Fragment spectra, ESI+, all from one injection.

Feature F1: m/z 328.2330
87.0446/1.5
89.0602/81.3 [C4H9O2+]
90.0635/4.6
106.0503/1.1
107.0706/2.5
130.1591/3.9
133.0860/62.7 [C6H13O3+]
134.0894/4.5
151.0965/1.8
177.1121/23.8 [C8H17O4+]
178.1154/2.1
195.1226/5.8 [C8H19O5+]
221.1387/2.0
239.1484/4.4 [C10H23O6+ (C4H11NO lost)]
283.1749/100.0 [C12H27O7+ (C2H7N lost)]
284.1783/17.2
285.1803/2.2
328.2324/7.9 [C14H34NO7+ precursor]
ID: Tentatively CCOCCOCCOCCOCCOCCOCCO (C14H30O7, [M+NH4]+). Likely class: Organooxygen compounds. Eluted at 84 s.
Candidates for C14H30O7 [M+NH4]+, with the chance of each: CCOCCOCCOCCOCCOCCOCCO: 62%; something else: 38%

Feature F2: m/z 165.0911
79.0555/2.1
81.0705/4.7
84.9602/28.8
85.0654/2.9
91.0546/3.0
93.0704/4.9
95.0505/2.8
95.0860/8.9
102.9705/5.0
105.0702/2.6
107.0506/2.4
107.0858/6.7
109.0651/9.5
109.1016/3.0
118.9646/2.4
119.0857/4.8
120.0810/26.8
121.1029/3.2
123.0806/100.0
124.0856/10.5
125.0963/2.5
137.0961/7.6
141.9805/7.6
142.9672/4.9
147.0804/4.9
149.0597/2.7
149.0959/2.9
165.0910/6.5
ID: Tentative formulas, best first: C10H13O2+, score 0.80. If C10H13O2+: fragments: 147.0804 C10H11O+, 137.0961 C9H13O+, 123.0806 C8H11O+, 119.0857 C9H11+, 109.0651 C7H9O+, 107.0858 C8H11+, 95.0860 C7H11+, 93.0704 C7H9+, 81.0705 C6H9+. Neutral losses: C2H2O to 123.0806. Eluted at 84 s.

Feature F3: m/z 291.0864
84.0450/15.7
95.0501/1.7
99.0452/1.3
119.0507/4.8
123.0442/54.8 [C7H7O2+]
124.0490/5.0
136.0757/39.2
139.0390/100.0 [C7H7O3+]
140.0424/11.1
147.0439/16.1 [C9H7O2+]
151.0402/2.1
151.0773/2.3
161.0620/4.4
165.0546/33.1 [C9H9O3+]
166.0598/1.3
179.0718/3.3
181.0521/1.2
182.0811/34.1
189.0564/1.4
202.0893/4.2
207.0653/9.0 [C11H11O4+ (C4H4O2 lost)]
209.1204/1.7
232.9321/1.2
247.1075/25.5
259.1148/10.7
265.0079/2.1
267.8865/1.3
273.0797/1.6
ID: Tentatively epicatechin, Oc1cc(O)c2c(c1)OC(c1ccc(O)c(O)c1)C(O)C2 (C15H14O6, [M+H]+). Eluted at 85 s.
Candidates for C15H14O6 [M+H]+, with the chance of each: epicatechin, Oc1cc(O)c2c(c1)OC(c1ccc(O)c(O)c1)C(O)C2: 61%; Oc1cc(O)c(CC2OC2c2ccc(O)c(O)c2)c(O)c1: 3%; 2-(2,3-dihydroxyphenyl)-3,4-dihydro-2H-chromene-3,5,7-triol, Oc1cc(O)c2c(c1)OC(c1cccc(O)c1O)C(O)C2: 3%; something else: 33%

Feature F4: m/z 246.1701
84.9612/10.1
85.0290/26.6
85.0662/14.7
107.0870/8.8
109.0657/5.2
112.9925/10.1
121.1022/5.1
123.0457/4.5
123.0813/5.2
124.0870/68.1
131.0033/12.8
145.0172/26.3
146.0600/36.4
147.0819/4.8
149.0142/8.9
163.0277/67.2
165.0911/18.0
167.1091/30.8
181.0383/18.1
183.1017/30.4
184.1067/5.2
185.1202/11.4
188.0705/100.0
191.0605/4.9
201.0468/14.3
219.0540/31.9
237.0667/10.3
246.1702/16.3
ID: Best ion formula, uncertain: C12H24NO4+. Much of the strong signal is not assigned to this ion. Eluted at 85 s.

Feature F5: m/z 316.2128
81.0711/1.5
84.0456/1.5
84.0819/4.5
85.0302/1.6
85.0659/4.8
86.0979/8.5
87.0445/11.8 [C4H7O2+]
99.0454/5.2
102.0924/2.7
115.0405/5.9
116.0721/7.1
123.0457/1.9
123.1185/5.4
130.1607/8.0
139.0398/4.0 [C7H7O3+]
144.0668/1.8
149.0600/11.1 [C9H9O2+]
150.0651/7.9
159.0674/23.3 [C10H9NO+•]
159.0767/4.8
176.0918/19.2 [C7H14NO4+]
177.0963/1.8
185.0955/1.5
200.1038/3.6
216.1230/94.0 [C10H18NO4+]
217.1265/15.5
226.2128/1.5
316.2117/100.0 [C16H30NO5+ precursor]
ID: Likely formula C16H29NO5 ([M+H]+, ion C16H30NO5+). Eluted at 86 s.
Candidates for C16H29NO5 [M+H]+, with the chance of each: COC(=O)CCC(=O)OCCN1C(C)(C)CC(O)CC1(C)C: 42%; something else: 58%

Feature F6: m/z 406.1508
75.1090/2.1
86.0611/2.8
87.0456/8.6
104.0710/33.6 [C4H10NO2+]
123.0458/11.3
139.0403/8.1
147.0455/7.2
151.0390/49.9 [C8H7O3+]
152.0442/4.1
157.8405/1.9
165.0564/2.6
181.0518/6.8
193.0522/3.7
201.1954/2.6
205.1944/2.1
225.1113/2.1
248.2261/2.3
254.0458/2.2
254.0706/8.2
303.0551/4.6
303.0863/100.0 [C16H15O6+]
304.0894/26.7
335.7551/2.1
ID: Best ion formula, uncertain: C20H24NO8+. A better scan would help confirm this. Eluted at 86 s.

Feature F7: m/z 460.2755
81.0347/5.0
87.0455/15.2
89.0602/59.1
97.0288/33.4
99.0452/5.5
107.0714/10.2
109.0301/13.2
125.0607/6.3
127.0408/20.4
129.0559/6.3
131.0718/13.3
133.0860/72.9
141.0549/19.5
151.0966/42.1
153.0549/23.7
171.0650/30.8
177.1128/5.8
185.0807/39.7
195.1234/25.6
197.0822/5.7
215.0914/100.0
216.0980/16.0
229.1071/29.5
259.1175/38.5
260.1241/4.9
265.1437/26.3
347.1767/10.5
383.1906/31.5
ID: Fragments with one fitting formula: 153.0549 C8H9O3+, 151.0966 C6H15O4+, 141.0549 C7H9O3+, 133.0860 C6H13O3+, 97.0288 C5H5O2+, 89.0602 C4H9O2+. Commonly read as 133.0860 (polyethylene glycol unit), 89.0602 (polyethylene glycol unit), though other structures fit. Eluted at 87 s.

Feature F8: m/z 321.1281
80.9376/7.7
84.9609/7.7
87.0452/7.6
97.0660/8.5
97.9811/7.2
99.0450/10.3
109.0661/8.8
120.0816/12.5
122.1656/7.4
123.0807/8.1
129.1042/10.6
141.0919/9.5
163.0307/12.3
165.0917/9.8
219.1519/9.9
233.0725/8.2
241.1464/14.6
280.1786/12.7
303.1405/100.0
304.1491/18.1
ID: Fragments with one fitting formula: 165.0917 C10H13O2+, 123.0807 C8H11O+, 120.0816 C8H10N+. Eluted at 88 s.

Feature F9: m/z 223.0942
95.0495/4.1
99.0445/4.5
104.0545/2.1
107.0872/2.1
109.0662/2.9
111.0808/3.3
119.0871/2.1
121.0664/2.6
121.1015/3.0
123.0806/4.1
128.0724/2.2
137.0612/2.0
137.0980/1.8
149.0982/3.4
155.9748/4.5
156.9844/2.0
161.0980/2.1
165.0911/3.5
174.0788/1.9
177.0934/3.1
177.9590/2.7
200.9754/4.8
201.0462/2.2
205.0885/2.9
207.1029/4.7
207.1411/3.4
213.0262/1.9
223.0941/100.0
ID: Fragments with one fitting formula: 123.0806 C8H11O+, 121.1015 C9H13+, 111.0808 C7H11O+, 99.0445 C5H7O2+, 95.0495 C6H7O+. Eluted at 88 s.

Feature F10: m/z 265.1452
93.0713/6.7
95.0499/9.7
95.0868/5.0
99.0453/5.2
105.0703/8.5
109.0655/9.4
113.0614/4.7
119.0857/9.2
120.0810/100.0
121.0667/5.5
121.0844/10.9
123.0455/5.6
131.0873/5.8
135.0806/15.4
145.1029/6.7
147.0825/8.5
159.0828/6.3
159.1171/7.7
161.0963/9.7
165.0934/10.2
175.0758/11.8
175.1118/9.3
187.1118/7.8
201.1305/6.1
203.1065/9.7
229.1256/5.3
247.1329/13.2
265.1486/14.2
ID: Fragments with one fitting formula: 159.1171 C12H15+, 135.0806 C9H11O+, 120.0810 C8H10N+, 119.0857 C9H11+, 109.0655 C7H9O+, 105.0703 C8H9+, 95.0499 C6H7O+. Commonly read as 120.0810 (phenylalanine immonium), though other structures fit. Eluted at 89 s.

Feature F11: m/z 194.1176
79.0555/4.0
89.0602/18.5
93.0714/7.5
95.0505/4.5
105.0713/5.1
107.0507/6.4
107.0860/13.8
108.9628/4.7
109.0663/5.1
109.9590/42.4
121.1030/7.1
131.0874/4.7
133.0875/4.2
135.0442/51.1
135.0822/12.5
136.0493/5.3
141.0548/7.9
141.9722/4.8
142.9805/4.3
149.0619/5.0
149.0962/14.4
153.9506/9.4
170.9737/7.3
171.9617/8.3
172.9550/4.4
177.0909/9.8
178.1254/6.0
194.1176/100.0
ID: Ion formula C11H16NO2+; adduct and structure open. Eluted at 89 s.

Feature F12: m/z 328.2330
87.0445/1.2
89.0602/86.3 [C4H9O2+]
90.0634/4.4
106.0502/1.3
107.0706/1.8
130.1591/4.3
133.0860/67.6 [C6H13O3+]
134.0892/5.5
151.0961/1.7
177.1120/26.1 [C8H17O4+]
178.1151/2.4
195.1229/5.1 [C8H19O5+]
197.1283/1.1
221.1381/1.5
239.1487/5.0 [C10H23O6+ (C4H11NO lost)]
283.1749/100.0 [C12H27O7+ (C2H7N lost)]
284.1783/18.8
285.1798/1.6
328.2325/8.3 [C14H34NO7+ precursor]
ID: Tentatively CCOCCOCCOCCOCCOCCOCCO (C14H30O7, [M+NH4]+). Likely class: Organooxygen compounds. Eluted at 89 s.
Candidates for C14H30O7 [M+NH4]+, with the chance of each: CCOCCOCCOCCOCCOCCOCCO: 62%; something else: 38%

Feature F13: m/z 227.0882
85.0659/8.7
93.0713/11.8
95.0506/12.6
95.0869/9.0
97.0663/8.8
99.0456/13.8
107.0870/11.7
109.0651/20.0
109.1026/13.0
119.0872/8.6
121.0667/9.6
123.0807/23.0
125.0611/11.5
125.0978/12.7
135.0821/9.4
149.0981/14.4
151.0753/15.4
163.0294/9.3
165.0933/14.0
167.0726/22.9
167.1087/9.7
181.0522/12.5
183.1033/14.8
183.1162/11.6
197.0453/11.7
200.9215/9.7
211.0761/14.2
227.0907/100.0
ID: No annotation. Eluted at 90 s.

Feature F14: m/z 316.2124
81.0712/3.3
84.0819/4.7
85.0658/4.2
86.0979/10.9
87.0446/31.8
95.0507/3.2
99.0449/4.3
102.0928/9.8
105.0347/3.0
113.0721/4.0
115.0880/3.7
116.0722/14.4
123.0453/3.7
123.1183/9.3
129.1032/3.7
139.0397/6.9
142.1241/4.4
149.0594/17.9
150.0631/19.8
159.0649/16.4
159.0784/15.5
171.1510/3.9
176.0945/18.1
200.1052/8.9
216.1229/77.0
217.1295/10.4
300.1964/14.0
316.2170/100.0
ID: Tentative formulas, best first: C16H30NO5+, score 0.30. Fragments with one fitting formula: 87.0446 C4H7O2+. Eluted at 92 s.

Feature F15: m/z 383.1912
81.0341/30.4 [C5H5O+]
85.0296/13.0
87.0455/20.4
89.0611/90.2
97.0287/68.4 [C5H5O2+]
99.0453/17.9
109.0299/24.2
113.0611/8.3
125.0613/45.1
127.0393/47.4 [C6H7O3+]
129.0548/28.3 [C6H9O3+]
131.0717/5.8
133.0858/62.3 [C6H13O3+]
141.0545/51.5 [C7H9O3+]
143.0713/5.9 [C7H11O3+]
151.0966/29.7 [C6H15O4+]
153.0546/74.1 [C8H9O3+]
171.0651/37.2 [C8H11O4+]
173.0823/12.9
185.0808/71.6 [C9H13O4+]
186.0865/6.1
197.0838/6.0
215.0911/100.0
221.0812/19.2
229.1106/19.2
234.1262/8.2
252.1385/32.0
259.1180/35.1
ID: Likely formula C16H30O10 ([M+H]+, ion C16H31O10+). Eluted at 92 s.

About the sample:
Listed for the study as a whole: Homo sapiens, environmental samples
Mass spectrometer: Orbitrap (Q-Exactive)
Study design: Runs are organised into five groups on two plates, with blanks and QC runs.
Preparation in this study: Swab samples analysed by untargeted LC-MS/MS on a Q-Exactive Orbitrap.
This injection: material: swab
